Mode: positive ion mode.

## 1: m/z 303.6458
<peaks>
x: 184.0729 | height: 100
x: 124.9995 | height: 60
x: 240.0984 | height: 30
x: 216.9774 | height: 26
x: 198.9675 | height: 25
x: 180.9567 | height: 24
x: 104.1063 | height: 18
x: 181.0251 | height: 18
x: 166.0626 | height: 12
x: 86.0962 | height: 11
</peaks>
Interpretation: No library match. Formula: undetermined. Small ions: 86.0962 C5H12N+. RT 405 s.

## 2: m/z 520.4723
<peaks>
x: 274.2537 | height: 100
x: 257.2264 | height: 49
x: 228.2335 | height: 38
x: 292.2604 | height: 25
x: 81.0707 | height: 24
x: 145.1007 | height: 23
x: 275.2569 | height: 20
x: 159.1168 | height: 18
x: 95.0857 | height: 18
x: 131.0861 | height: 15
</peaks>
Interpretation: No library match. Formula: undetermined. Small ions: 159.1168 C12H15+, 145.1007 C11H13+, 95.0857 C7H11+. RT 623 s.

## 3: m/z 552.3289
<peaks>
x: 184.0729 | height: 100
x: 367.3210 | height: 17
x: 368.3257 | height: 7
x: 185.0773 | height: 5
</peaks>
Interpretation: A weak lead: LPS 20:1, C26H50NO9P, [M+H]+. Estimated probability 0.64. RT 460 s.
Fragment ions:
- m/z 184.0729 C5H15NO4P+
- m/z 367.3210 C23H43O3+

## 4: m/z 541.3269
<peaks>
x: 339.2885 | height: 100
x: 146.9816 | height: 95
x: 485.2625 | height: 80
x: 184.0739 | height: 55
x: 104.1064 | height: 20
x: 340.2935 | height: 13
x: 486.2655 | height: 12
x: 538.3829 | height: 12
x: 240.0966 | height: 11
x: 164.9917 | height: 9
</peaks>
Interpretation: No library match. Formula: undetermined. Precursor loses C4H8 to 485.2625. Small ions: 104.1064 C5H14NO+. RT 426 s.

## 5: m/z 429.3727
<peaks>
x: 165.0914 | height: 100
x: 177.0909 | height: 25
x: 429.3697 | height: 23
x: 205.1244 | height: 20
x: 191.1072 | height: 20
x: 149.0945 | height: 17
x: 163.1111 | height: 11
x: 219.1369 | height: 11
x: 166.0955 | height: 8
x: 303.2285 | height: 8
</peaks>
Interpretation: Composition C29H49O2+; not identified further. This scan alone may not settle the call. Estimated probability 0.94. RT 633 s.
Fragment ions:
- m/z 163.1111 C11H15O+
- m/z 165.0914 C10H13O2+
- m/z 177.0909 C11H13O2+
- m/z 219.1369 C14H19O2+
- m/z 429.3697 precursor

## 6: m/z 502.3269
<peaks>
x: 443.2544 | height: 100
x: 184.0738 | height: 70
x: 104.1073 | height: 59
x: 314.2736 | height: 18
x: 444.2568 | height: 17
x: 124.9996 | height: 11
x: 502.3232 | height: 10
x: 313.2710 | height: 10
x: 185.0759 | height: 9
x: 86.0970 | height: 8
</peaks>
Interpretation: Ion formula probably C26H49NO6P+. This ion alone may not settle the call. Estimated probability 0.51. RT 416 s.
Fragment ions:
- m/z 86.0970 C5H12N+
- m/z 104.1073 C5H14NO+
- m/z 124.9996 C2H6O4P+
- m/z 184.0738 C5H15NO4P+
- m/z 443.2544 C23H40O6P+ loss of C3H9N
- m/z 502.3232 precursor

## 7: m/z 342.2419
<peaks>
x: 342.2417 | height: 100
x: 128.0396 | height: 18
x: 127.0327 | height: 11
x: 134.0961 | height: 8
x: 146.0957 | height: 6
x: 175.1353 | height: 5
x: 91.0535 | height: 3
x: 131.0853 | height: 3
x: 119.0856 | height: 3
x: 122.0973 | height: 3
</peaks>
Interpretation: Ion formula probably C22H32NO2+. RT 419 s.

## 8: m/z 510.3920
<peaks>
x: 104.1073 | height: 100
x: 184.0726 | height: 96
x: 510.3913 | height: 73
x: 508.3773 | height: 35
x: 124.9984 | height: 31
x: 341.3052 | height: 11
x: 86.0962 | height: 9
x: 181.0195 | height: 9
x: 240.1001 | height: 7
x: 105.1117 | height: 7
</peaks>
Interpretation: Likely the lipid LPC O-18:0 (C26H56NO6P, [M+H]+). Estimated probability 0.75. RT 470 s.
Fragment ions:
- m/z 86.0962 C5H12N+
- m/z 104.1073 C5H14NO+
- m/z 184.0726 C5H15NO4P+
- m/z 341.3052 C21H41O3+
- m/z 510.3913 precursor

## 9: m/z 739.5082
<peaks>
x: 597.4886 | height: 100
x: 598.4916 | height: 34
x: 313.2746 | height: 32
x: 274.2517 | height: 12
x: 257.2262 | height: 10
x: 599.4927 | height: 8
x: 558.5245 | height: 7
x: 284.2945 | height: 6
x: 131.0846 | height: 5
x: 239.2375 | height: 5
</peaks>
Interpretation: Likely the lipid PE 36:5 (C41H72NO8P, [M+H]+). What was isolated is the M+1 isotope of that ion. Estimated probability 0.83. RT 637 s.

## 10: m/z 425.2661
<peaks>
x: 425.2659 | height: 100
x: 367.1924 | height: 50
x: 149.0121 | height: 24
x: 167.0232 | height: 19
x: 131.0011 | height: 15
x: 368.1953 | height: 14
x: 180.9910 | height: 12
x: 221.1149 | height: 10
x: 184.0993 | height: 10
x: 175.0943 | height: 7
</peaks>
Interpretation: Ion formula probably C20H42O7P+. This scan alone may not settle the call. RT 479 s.

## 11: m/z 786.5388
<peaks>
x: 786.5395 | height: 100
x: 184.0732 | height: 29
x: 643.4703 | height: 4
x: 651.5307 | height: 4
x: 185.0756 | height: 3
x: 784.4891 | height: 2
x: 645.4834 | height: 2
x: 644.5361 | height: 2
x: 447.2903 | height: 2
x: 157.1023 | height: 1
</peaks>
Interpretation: Ion formula probably C46H77NO7P+. This scan alone may not settle the call. Estimated probability 0.65. RT 607 s.
Fragment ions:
- m/z 184.0732 C5H15NO4P+
- m/z 447.2903 C30H39O3+
- m/z 651.5307 C43H71O4+
- m/z 786.5395 precursor

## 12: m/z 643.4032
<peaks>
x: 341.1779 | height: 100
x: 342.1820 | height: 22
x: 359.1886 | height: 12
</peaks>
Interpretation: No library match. Formula candidates: C33H56N4NaO7+, score 0.09. RT 490 s.

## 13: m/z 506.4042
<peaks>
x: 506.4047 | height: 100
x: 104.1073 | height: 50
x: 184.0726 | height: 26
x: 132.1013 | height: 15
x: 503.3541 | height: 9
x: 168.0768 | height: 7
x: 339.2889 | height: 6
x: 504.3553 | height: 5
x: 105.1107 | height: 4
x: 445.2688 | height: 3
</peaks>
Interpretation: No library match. Formula: undetermined. Small ions: 104.1073 C5H14NO+. RT 432 s.

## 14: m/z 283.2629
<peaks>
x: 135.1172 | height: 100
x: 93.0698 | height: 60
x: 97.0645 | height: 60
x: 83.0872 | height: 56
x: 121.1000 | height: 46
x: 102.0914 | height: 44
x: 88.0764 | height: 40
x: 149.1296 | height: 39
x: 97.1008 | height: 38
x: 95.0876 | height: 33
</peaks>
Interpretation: Composition C18H35O2+; not identified further. This scan alone may not settle the call. Estimated probability 0.98. RT 543 s.
Fragment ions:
- m/z 93.0698 C7H9+
- m/z 97.0645 C6H9O+
- m/z 97.1008 C7H13+
- m/z 121.1000 C9H13+
- m/z 135.1172 C10H15+

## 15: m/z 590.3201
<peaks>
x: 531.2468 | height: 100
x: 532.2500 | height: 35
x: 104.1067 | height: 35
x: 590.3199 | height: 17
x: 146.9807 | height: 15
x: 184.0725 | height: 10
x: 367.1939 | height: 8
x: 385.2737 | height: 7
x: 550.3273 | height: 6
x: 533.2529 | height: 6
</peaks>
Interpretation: A weak lead: LPC 22:6, C30H50NO7P, [M+Na]+. Estimated probability 0.62. RT 410 s.
Fragment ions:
- m/z 104.1067 C5H14NO+
- m/z 146.9807 C2H5NaO4P+
- m/z 385.2737 C25H37O3+
- m/z 531.2468 C27H41NaO7P+ loss of C3H9N

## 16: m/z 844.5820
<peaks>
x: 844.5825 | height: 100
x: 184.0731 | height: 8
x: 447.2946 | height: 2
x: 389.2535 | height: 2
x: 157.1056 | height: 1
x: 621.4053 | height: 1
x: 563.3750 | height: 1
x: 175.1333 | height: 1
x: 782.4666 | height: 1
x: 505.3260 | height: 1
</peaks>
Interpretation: Ion formula probably C47H84NNaO8P+. This ion alone may not settle the call. Estimated probability 0.79. RT 631 s.
Fragment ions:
- m/z 175.1333 C9H19O3+
- m/z 844.5825 precursor

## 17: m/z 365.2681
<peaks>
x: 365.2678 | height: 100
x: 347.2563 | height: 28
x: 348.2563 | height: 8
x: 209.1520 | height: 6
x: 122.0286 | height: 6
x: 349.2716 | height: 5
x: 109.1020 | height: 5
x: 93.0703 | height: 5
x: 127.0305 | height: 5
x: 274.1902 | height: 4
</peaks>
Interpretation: Ion formula probably C22H37O4+. RT 433 s.

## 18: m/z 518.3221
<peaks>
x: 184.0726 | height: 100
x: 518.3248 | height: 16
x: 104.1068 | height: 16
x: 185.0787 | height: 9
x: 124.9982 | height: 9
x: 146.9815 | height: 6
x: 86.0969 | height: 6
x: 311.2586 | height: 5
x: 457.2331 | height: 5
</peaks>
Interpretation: Likely formula C26H48NO7P ([M+H]+, ion C26H49NO7P+). Class: Glycerophospholipids. Estimated probability 0.87. RT 392 s.
Fragment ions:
- m/z 86.0969 C5H12N+
- m/z 104.1068 C5H14NO+
- m/z 184.0726 C5H15NO4P+
- m/z 311.2586 C19H35O3+
- m/z 518.3248 precursor

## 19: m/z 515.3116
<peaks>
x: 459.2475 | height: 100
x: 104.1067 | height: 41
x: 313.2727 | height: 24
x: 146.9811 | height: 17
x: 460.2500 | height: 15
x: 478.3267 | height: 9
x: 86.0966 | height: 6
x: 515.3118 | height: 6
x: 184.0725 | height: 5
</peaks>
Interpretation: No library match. Formula: undetermined. Precursor loses C4H8 to 459.2475. Small ions: 104.1067 C5H14NO+, 86.0966 C5H12N+. RT 421 s.

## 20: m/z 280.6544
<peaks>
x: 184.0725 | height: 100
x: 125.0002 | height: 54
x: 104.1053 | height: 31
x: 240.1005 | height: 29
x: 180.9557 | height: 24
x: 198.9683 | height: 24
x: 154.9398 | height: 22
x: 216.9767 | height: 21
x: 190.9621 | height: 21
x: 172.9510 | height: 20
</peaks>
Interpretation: Reads as inorganic or metal-containing ion. This scan alone may not settle the call. Estimated probability 0.78. RT 425 s.

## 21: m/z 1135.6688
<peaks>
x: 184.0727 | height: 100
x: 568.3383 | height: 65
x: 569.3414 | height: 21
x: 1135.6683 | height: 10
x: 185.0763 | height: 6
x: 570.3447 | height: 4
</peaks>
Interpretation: Ion formula probably C60H101N2O14P2+. Estimated probability 0.62. RT 406 s.
Fragment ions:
- m/z 184.0727 C5H15NO4P+
- m/z 1135.6683 precursor

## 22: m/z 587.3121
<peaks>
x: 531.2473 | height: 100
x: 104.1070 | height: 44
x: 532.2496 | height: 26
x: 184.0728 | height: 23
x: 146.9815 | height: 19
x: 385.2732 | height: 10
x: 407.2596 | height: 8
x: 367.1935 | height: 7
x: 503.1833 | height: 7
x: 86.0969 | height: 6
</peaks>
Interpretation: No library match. Formula: undetermined. Precursor loses C4H8 to 531.2473. Small ions: 104.1070 C5H14NO+, 86.0969 C5H12N+. RT 411 s.

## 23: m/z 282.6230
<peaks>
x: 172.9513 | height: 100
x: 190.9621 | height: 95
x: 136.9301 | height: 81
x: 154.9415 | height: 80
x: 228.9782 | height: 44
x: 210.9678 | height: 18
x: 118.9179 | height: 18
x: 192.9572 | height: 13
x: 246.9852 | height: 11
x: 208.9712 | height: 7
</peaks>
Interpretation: Reads as inorganic or metal-containing ion. Estimated probability 0.80. RT 408 s.

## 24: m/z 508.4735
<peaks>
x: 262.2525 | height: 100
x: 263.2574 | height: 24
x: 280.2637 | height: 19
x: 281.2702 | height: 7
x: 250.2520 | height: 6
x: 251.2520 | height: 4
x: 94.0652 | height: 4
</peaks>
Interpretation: A weak lead: Cer 32:2;O2, C32H61NO3, [M+H]+. Estimated probability 0.61. RT 630 s.
Fragment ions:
- m/z 94.0652 C6H8N+
- m/z 250.2520 C17H32N+
- m/z 262.2525 C18H32N+
- m/z 280.2637 C18H34NO+

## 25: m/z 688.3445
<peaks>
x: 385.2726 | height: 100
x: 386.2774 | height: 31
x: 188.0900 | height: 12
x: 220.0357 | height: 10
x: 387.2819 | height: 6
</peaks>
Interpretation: Ion formula probably C33H55NO12P+. Estimated probability 0.66. RT 395 s.
Fragment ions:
- m/z 220.0357 C7H11NO5P+
- m/z 385.2726 C25H37O3+

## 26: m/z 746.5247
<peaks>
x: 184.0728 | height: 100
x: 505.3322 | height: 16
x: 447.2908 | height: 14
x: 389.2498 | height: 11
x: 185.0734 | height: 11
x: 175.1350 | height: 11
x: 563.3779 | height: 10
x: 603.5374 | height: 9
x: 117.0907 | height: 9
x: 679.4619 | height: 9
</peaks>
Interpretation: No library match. Formula: undetermined. Small ions: 117.0907 C6H13O2+. RT 597 s.

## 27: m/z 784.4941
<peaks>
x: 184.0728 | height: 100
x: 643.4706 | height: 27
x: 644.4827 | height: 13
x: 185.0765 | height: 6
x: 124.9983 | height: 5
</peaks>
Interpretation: Ion formula probably C45H71NO8P+. Class: Glycerophospholipids. Estimated probability 0.85. RT 575 s.
Fragment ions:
- m/z 184.0728 C5H15NO4P+
- m/z 643.4706 C43H63O4+

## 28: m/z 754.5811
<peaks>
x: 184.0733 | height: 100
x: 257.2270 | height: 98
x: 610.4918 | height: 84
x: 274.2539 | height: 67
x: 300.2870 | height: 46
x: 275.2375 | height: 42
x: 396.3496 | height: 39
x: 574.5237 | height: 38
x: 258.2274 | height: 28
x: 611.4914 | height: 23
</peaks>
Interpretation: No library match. Formula: undetermined. RT 627 s.

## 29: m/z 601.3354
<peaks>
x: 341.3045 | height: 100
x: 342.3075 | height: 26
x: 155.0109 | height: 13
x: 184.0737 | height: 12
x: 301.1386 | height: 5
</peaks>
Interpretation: A weak lead: LPI 18:0, C27H53O12P, [M+H]+. This scan alone may not settle the call. Estimated probability 0.56. RT 447 s.
Fragment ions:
- m/z 155.0109 C3H8O5P+
- m/z 341.3045 C21H41O3+

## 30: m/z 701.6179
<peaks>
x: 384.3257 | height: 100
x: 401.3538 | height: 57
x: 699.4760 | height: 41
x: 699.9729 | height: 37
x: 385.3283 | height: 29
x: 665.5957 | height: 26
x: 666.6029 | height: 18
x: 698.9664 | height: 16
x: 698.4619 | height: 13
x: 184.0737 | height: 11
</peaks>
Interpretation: Ion formula probably C44H81N2O4+. This scan alone may not settle the call. RT 576 s.

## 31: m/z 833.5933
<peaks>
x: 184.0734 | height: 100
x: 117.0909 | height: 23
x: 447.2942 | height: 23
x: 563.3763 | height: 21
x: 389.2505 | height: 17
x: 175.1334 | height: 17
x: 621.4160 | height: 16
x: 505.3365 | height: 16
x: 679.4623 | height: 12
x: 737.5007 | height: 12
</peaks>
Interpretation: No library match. Formula: undetermined. Small ions: 117.0909 C6H13O2+. RT 633 s.

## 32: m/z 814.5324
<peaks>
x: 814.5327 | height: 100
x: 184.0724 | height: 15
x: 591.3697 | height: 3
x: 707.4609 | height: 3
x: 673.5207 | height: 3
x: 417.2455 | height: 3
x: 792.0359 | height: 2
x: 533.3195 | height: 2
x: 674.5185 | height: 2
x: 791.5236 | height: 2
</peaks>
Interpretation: Composition C47H77NO8P+; not identified further. Class: Glycerophospholipids. This scan alone may not settle the call. Estimated probability 0.91. RT 636 s.
Fragment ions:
- m/z 184.0724 C5H15NO4P+
- m/z 591.3697 C33H54NO6P+•
- m/z 673.5207 C45H69O4+
- m/z 707.4609 C40H68O8P+
- m/z 814.5327 precursor

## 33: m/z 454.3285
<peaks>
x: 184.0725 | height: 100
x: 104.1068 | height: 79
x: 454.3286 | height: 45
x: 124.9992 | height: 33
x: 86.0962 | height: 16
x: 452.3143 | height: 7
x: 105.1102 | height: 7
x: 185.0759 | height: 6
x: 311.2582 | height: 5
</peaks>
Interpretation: Likely the lipid LPC O-14:0 (C22H48NO6P, [M+H]+). Estimated probability 0.80. RT 394 s.
Fragment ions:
- m/z 86.0962 C5H12N+
- m/z 104.1068 C5H14NO+
- m/z 124.9992 C2H6O4P+
- m/z 184.0725 C5H15NO4P+
- m/z 311.2582 C19H35O3+
- m/z 454.3286 precursor

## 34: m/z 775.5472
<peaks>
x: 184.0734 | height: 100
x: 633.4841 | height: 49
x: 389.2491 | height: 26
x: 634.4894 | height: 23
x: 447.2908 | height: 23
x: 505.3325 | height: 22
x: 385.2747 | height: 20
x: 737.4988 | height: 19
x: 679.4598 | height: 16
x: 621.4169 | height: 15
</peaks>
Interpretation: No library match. Formula: undetermined. RT 609 s.

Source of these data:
Source given for the study: food metagenome
Acquired on: maXis
Material: food and beverage
Extract: ethanol
Method: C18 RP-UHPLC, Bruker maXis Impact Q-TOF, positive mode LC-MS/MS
Dataset: Global Foodomics dataset 3500
Keywords: food
